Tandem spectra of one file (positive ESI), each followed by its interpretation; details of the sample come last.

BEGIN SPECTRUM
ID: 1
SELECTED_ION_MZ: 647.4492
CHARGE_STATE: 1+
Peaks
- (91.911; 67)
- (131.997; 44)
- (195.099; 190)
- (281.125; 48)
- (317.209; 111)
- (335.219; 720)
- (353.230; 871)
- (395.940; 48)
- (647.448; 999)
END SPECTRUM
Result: Ion formula probably C36H64NaO8+. A better scan would help confirm this. Confidence 0.69. Retention time: 436 s.
Annotated peaks: 195.099: C9H16NaO3+; 317.209: C18H30NaO3+; 335.219: C18H32NaO4+; 353.230: C18H34NaO5+; 647.448: C36H64NaO8+ precursor

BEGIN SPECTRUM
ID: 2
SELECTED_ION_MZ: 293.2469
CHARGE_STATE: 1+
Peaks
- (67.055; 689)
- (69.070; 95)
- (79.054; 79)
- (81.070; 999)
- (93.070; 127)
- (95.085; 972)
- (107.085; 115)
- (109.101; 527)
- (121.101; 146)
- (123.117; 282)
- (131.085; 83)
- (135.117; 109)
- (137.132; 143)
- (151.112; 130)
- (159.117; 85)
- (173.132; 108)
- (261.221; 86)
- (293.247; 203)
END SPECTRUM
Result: A weak lead: FA 18:3 methyl ester, C19H32O2, [M+H]+. Confidence 0.84. Retention time: 437 s.
Annotated peaks: 67.055: C5H7+; 69.070: C5H9+; 79.054: C6H7+; 81.070: C6H9+; 93.070: C7H9+; 95.085: C7H11+; 107.085: C8H11+; 109.101: C8H13+; 121.101: C9H13+; 123.117: C9H15+; 131.085: C10H11+; 135.117: C10H15+; 137.132: C10H17+; 151.112: C10H15O+; 159.117: C12H15+; 261.221: C18H29O+; 293.247: C19H33O2+ precursor

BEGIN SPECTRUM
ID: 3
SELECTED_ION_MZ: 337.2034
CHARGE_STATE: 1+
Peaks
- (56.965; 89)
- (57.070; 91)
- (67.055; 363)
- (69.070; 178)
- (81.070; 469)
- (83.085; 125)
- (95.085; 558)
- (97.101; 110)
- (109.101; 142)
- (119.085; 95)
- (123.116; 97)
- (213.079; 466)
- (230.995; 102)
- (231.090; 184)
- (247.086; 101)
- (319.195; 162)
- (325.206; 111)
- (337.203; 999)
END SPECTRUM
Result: Candidate ion formulas, none certain: C19H30ClN2O+ (score 0.34, explains 63%); C18H30N2O2P+ (score 0.18, explains 67%); C16H33O5S+ (score 0.08, explains 63%). Low-mass fragments fit 123.116 C9H15+, 119.085 C9H11+, 109.101 C8H13+, 97.101 C7H13+, 95.085 C7H11+, 83.085 C6H11+, 81.070 C6H9+, 69.070 C5H9+, 67.055 C5H7+, 57.070 C4H9+. Retention time: 438 s.

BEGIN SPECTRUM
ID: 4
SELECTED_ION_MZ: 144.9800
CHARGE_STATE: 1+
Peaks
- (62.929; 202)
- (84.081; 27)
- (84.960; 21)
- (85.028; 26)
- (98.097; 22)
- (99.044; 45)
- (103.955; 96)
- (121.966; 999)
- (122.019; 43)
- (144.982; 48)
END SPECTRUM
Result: Likely inorganic or metal-containing ion. Confidence 0.80. Retention time: 438 s.

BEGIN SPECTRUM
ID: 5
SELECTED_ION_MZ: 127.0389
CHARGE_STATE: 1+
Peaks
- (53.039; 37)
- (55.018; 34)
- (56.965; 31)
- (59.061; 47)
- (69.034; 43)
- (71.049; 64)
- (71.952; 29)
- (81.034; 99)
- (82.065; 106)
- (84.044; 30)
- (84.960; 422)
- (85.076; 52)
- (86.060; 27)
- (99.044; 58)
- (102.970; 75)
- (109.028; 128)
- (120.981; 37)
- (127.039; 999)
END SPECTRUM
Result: Composition C6H7O3+; not identified further. Retention time: 438 s.

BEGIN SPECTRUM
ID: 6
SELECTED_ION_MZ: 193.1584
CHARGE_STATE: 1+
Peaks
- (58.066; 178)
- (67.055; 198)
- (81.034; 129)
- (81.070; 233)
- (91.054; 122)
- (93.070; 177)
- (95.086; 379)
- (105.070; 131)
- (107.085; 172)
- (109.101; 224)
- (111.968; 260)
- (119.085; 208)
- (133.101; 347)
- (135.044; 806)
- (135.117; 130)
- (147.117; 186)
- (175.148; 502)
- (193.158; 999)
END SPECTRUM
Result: C13H21O+; most likely C13H20O as [M+H]+. No structure assigned. Confidence 0.79. Retention time: 439 s.
Annotated peaks: 67.055: C5H7+; 81.034: C5H5O+; 81.070: C6H9+; 91.054: C7H7+; 93.070: C7H9+; 95.086: C7H11+; 105.070: C8H9+; 107.085: C8H11+; 109.101: C8H13+; 119.085: C9H11+; 133.101: C10H13+; 135.117: C10H15+; 147.117: C11H15+; 175.148: C13H19+; 193.158: C13H21O+ precursor

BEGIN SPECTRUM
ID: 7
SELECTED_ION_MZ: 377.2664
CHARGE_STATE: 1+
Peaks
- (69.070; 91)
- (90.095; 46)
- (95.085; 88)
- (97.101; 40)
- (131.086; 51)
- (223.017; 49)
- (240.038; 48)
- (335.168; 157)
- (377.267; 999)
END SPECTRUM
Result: Composition C21H38NaO4+; not identified further. This ion alone may not settle the call. Retention time: 440 s.

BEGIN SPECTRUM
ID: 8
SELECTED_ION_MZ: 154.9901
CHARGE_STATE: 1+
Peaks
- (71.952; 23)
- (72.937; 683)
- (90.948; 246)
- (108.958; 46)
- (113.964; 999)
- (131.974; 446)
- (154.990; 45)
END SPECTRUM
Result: Likely inorganic or metal-containing ion. Confidence 0.80. Retention time: 441 s.

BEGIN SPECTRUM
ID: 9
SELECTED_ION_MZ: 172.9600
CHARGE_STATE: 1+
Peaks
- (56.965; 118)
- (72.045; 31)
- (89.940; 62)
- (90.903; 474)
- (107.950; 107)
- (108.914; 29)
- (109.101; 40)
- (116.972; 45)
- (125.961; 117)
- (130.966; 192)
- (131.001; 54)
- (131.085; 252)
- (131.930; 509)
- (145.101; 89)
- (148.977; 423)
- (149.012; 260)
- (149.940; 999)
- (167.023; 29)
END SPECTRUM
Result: Likely inorganic or metal-containing ion. Confidence 0.80. Retention time: 442 s.

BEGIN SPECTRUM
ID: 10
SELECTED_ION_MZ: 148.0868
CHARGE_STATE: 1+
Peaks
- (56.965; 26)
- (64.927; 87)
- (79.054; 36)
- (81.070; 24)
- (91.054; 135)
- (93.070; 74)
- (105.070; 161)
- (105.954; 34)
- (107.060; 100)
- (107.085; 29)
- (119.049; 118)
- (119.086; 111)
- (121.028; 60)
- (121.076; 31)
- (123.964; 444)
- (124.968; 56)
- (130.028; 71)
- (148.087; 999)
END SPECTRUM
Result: C8H10N3+; most likely C8H9N3 as [M+H]+. No structure assigned. Retention time: 443 s.

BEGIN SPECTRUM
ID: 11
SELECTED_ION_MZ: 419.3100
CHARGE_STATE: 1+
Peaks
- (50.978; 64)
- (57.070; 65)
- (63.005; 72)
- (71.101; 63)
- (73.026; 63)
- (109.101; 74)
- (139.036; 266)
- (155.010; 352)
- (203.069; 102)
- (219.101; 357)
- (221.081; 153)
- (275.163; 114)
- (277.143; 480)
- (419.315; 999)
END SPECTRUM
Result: Low-mass fragments fit 109.101 C8H13+, 57.070 C4H9+. Retention time: 444 s.

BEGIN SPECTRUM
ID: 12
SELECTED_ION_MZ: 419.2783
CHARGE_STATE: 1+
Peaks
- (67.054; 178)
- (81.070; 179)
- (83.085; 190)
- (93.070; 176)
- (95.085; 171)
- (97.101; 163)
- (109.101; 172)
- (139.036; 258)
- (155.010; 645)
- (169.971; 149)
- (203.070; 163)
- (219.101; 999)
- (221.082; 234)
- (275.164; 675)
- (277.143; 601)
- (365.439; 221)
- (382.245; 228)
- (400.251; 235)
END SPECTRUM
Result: Ion formula probably C25H39O5+. Confidence 0.74. Retention time: 444 s.
Annotated peaks: 67.054: C5H7+; 81.070: C6H9+; 83.085: C6H11+; 93.070: C7H9+; 95.085: C7H11+; 97.101: C7H13+; 109.101: C8H13+; 203.070: C12H11O3+; 219.101: C13H15O3+; 275.164: C17H23O3+; 277.143: C16H21O4+

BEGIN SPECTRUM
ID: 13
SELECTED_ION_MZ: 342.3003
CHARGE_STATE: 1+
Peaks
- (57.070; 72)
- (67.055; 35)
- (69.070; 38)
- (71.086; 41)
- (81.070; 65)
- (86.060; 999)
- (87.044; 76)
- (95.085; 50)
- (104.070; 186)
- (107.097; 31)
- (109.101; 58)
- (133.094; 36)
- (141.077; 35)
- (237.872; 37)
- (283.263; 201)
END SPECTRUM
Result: Tentatively GABA-C16:0, CCCCCCCCCCCCCCCC(=O)NCCCC(=O)O or a related isomer (C20H39NO3, [M+H]+). Confidence 0.68. Retention time: 444 s.
Structure candidates for C20H39NO3 [M+H]+, most likely first: GABA-C16:0, CCCCCCCCCCCCCCCC(=O)NCCCC(=O)O, p=0.68; none of these, p=0.32
Annotated peaks: 57.070: C4H9+; 71.086: C5H11+; 81.070: C6H9+; 86.060: C4H8NO+; 87.044: C4H7O2+; 95.085: C7H11+; 104.070: C4H10NO2+; 109.101: C8H13+; 283.263: C18H35O2+

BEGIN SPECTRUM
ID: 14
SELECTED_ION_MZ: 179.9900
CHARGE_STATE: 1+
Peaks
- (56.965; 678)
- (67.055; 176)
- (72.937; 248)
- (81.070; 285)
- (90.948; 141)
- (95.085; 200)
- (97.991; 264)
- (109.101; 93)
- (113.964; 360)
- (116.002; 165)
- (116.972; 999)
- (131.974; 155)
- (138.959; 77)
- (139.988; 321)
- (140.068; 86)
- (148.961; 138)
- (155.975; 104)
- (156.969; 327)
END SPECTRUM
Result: Likely inorganic or metal-containing ion. Confidence 0.80. Retention time: 445 s.

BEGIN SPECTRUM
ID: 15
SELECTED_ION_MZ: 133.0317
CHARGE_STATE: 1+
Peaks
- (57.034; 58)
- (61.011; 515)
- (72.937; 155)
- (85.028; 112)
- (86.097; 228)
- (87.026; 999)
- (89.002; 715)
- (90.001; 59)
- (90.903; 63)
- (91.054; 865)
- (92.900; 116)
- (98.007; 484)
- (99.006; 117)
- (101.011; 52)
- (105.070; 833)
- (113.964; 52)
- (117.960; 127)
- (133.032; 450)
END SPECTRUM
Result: Precursor loses CH2O2 to 87.026, CH4S to 85.028. Low-mass fragments fit 85.028 C4H5O2+, 57.034 C3H5O+. Retention time: 445 s.

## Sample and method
Source given for the study: C57BL/6N
Mass spectrometer: Q Exactive
Study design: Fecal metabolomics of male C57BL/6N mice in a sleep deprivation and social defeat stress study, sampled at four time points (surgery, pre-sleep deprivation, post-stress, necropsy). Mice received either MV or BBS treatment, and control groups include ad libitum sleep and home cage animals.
Sample metadata: method: C18 reverse phase, positive mode, Q Exactive; extract: methanol-water (1:1); time: pre sleep deprivation; material: control food; latitude and longitude as deposited: 42.06 N, 87.67 W
Dataset: ONR Primary - Stool
